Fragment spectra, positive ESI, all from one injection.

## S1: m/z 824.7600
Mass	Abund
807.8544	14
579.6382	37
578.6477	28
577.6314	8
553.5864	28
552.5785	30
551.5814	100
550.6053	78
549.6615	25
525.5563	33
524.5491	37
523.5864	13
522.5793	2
Best ion formula, uncertain: C51H100NO6+. The selected precursor is its M+2 isotope peak. RT 27.7 min.

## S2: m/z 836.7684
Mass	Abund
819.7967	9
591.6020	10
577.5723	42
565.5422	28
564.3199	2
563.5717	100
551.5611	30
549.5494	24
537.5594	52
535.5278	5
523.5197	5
Composition C52H102NO6+; not identified further. A better scan would help confirm this. RT 28.0 min.

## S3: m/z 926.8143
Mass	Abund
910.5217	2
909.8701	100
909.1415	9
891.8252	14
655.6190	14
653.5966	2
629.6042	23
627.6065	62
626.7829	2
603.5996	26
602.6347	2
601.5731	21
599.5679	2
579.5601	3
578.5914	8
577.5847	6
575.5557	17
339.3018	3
Composition C59H108NO6+; not identified further. A better scan would help confirm this. RT 27.9 min.

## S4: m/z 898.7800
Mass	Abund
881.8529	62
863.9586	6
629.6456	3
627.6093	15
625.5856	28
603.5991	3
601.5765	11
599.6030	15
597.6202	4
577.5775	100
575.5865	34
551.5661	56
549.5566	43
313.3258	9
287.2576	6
Best ion formula, uncertain: C57H104NO6+. A better scan would help confirm this. RT 27.8 min.
Fragment ions: 287.2576 C17H35O3+ | 599.6030 C41H77NO+• | 601.5765 C37H77O5+ | 627.6093 C43H79O2+

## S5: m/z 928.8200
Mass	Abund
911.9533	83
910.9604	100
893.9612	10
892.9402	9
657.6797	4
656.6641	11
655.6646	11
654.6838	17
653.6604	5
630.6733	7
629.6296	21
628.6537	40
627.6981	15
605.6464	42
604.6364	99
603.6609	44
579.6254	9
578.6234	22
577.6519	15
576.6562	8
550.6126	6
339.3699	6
Best ion formula, uncertain: C59H108NO6+. The selected precursor is its M+2 isotope peak. RT 28.1 min.

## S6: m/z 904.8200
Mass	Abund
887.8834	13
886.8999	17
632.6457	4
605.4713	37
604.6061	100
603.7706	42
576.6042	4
Best ion formula, uncertain: C57H108NO6+. The selected precursor is its M+2 isotope peak. RT 28.2 min.

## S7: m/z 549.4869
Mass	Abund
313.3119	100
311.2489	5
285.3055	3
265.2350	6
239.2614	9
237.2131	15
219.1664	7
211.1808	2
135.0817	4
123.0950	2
Ion C35H65O4+, likely [M+H-H2O]+ of C35H66O5; structure open. A better scan would help confirm this. RT 27.9 min.
Fragment ions: 313.3119 C20H41O2+

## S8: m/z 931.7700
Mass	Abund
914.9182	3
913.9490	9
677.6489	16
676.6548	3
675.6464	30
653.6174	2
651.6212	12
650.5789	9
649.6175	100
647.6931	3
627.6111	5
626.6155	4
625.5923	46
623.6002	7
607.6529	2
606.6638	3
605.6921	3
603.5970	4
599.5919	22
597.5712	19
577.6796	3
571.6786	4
Composition C59H104NaO6+; not identified further. A better scan would help confirm this. RT 28.0 min.

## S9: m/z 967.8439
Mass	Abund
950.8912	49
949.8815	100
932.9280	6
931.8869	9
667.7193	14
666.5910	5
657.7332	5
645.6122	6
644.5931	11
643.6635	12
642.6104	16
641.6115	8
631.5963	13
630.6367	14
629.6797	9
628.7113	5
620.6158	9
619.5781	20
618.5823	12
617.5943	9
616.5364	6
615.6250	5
Best ion formula, uncertain: C61H111N2O6+. Another ion of the same compound would help confirm this. Much of the strong signal is not assigned to this ion. RT 28.1 min.

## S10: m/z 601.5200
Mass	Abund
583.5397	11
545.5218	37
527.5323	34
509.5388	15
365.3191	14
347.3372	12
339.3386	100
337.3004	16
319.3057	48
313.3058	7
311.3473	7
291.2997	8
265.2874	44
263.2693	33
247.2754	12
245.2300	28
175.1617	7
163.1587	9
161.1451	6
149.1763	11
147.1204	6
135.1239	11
Best ion formula, uncertain: C39H69O4+. A better scan would help confirm this. Much of the strong signal is not assigned to this ion. RT 27.8 min.

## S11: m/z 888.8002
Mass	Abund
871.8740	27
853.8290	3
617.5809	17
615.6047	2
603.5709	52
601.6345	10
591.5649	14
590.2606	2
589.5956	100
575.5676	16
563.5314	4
Ion C56H106NO6+, likely [M+NH4]+ of C56H102O6; structure open. A better scan would help confirm this. RT 28.0 min.
Fragment ions: 589.5956 C40H77O2+ | 603.5709 C40H75O3+

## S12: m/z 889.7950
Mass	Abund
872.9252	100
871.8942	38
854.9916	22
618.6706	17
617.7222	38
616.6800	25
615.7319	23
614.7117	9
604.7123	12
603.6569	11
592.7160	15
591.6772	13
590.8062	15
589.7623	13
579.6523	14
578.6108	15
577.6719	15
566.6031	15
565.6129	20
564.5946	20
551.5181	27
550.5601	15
Best ion formula, uncertain: C55H105N2O6+. Another ion of the same compound would help confirm this. RT 27.8 min.

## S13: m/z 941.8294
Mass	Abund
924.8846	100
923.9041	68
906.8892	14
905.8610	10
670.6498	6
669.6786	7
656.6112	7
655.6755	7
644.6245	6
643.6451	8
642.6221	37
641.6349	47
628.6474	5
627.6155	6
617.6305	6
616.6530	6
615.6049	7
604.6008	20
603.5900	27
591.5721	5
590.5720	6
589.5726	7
Best ion formula, uncertain: C60H110NO6+. The selected precursor is its M+1 isotope peak. RT 28.1 min.

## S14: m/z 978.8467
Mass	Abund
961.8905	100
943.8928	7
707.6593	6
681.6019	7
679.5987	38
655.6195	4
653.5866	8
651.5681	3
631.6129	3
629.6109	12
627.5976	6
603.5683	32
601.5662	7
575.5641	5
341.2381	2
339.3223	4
Best ion formula, uncertain: C63H112NO6+. A better scan would help confirm this. Much of the strong signal is not assigned to this ion. RT 28.1 min.

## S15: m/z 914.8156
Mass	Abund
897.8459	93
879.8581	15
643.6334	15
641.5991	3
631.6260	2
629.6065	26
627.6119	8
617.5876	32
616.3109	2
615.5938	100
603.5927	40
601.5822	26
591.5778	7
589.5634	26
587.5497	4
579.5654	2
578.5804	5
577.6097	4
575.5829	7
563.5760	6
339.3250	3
Best ion formula, uncertain: C58H108NO6+. A better scan would help confirm this. RT 28.1 min.
Fragment ions: 563.5760 C38H75O2+ | 601.5822 C40H75NO2+• | 615.5938 C38H79O5+ | 617.5876 C41H77O3+ | 629.6065 C39H81O5+

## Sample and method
Species: Homo sapiens
Instrument: LTQ Orbitrap Velos
Study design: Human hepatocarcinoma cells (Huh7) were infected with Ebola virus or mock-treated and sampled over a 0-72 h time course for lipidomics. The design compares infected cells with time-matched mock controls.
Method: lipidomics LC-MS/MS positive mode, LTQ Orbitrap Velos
Material: hepatocarcinoma cell line cells
Treatment: Ebola virus infection
Extract: chloroform/methanol lipid phase (MPLEx)
Time: 48 h
Study: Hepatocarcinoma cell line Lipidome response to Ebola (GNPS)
